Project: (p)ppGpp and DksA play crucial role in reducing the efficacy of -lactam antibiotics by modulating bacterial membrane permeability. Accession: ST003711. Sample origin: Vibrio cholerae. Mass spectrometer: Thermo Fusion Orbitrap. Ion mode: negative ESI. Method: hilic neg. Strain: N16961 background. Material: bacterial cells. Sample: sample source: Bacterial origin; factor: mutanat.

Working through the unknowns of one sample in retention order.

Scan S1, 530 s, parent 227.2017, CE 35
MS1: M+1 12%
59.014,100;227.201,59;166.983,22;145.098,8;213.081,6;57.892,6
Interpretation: C14H27O2-; most likely C14H28O2 as [M-H]-. No structure assigned.
Peak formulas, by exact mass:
  227.201 C14H27O2- (precursor)
  59.014 C2H3O2-
Chance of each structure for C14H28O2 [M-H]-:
  0.25 Dodecyl acetate, CCCCCCCCCCCCOC(C)=O
  0.75 something else

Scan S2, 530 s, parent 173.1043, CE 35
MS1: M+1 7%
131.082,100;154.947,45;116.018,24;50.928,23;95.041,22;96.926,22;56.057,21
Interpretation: Ion formula C6H13N4O2-; adduct and structure open. A better scan would help confirm this. Some main peaks are unassigned, so the spectrum may be mixed.

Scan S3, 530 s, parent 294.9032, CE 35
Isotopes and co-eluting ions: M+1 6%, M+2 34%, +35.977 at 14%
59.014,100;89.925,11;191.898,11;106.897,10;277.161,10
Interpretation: Probably not a sample metabolite as such: salt cluster ion, C4H6O8ClK2-. A better scan would help confirm this.
